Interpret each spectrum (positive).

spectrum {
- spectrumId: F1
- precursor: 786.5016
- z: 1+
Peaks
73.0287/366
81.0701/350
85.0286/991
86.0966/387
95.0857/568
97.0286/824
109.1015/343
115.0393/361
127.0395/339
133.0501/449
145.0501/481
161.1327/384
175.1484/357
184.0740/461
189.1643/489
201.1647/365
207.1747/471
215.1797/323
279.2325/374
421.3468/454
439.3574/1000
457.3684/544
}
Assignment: Low-mass fragments fit 97.0286 C5H5O2+, 95.0857 C7H11+, 85.0286 C4H5O2+. Formula: undetermined. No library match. Observed at 245 s.

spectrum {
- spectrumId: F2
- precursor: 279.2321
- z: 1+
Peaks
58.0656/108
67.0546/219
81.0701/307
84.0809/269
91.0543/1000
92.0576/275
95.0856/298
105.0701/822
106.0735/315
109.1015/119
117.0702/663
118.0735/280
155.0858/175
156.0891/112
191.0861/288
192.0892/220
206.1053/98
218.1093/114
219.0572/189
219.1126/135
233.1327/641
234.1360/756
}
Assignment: Low-mass fragments fit 105.0701 C8H9+, 91.0543 C7H7+, 81.0701 C6H9+. Formula: undetermined. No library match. Observed at 246 s.

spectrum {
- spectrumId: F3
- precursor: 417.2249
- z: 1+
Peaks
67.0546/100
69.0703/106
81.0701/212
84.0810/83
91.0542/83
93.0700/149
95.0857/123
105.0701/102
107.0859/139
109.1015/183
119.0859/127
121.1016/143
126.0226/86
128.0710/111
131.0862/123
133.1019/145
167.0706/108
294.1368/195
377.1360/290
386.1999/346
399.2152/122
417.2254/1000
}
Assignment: Mass differences fit H2O to 399.2152. Low-mass fragments fit 109.1015 C8H13+, 93.0700 C7H9+, 81.0701 C6H9+. Formula: undetermined. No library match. Observed at 247 s.

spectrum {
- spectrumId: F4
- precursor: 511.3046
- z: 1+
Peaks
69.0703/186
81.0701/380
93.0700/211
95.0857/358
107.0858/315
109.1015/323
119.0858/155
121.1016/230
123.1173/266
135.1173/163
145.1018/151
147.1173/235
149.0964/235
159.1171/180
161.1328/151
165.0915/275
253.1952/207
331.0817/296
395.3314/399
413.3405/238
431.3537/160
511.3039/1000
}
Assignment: Low-mass fragments fit 109.1015 C8H13+, 95.0857 C7H11+, 81.0701 C6H9+. Formula: undetermined. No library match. Observed at 252 s.

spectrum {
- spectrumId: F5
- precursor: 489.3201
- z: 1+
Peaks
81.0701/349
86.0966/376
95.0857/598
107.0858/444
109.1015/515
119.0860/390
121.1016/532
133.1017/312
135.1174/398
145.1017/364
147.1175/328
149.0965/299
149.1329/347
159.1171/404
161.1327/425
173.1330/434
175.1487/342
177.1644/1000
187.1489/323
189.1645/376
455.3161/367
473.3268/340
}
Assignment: Low-mass fragments fit 121.1016 C9H13+, 109.1015 C8H13+, 95.0857 C7H11+. Formula: undetermined. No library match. Observed at 272 s.

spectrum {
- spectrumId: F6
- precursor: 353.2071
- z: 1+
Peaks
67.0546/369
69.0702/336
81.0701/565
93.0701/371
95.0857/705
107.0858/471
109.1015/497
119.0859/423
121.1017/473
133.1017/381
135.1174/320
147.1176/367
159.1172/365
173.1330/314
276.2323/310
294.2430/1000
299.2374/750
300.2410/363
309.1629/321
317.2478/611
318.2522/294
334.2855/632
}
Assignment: Low-mass fragments fit 109.1015 C8H13+, 95.0857 C7H11+, 81.0701 C6H9+. Formula: undetermined. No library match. Observed at 278 s.

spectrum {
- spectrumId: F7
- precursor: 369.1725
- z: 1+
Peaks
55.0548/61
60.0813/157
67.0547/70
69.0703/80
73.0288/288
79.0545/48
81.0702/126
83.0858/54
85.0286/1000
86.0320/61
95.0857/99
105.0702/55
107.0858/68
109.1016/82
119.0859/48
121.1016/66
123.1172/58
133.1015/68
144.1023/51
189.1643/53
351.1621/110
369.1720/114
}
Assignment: Mass differences fit H2O to 351.1621. Low-mass fragments fit 85.0286 C4H5O2+, 73.0288 C3H5O2+, 60.0813 C3H10N+. Tentative formulas, best first: C21H26N2O2P+ (96% of fragment height). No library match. Observed at 279 s.

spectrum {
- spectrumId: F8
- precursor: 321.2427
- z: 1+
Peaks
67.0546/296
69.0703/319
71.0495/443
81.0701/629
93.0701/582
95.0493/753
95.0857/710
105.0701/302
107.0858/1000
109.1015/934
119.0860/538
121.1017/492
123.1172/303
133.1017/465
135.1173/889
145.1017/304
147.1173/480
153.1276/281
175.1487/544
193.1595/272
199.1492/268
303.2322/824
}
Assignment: Mass differences fit H2O to 303.2322. Fragments: 303.2322 C20H31O2+, 135.1173 C10H15+, 109.1015 C8H13+, 107.0858 C8H11+. C20H33O3+; most likely C20H32O3 as [M+H]+. No structure assigned. (p = 0.77). Observed at 280 s.

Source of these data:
Sample origin: Mus musculus
MS platform: Q-Exactive
Run details: material: feces
Project: assorted dataset
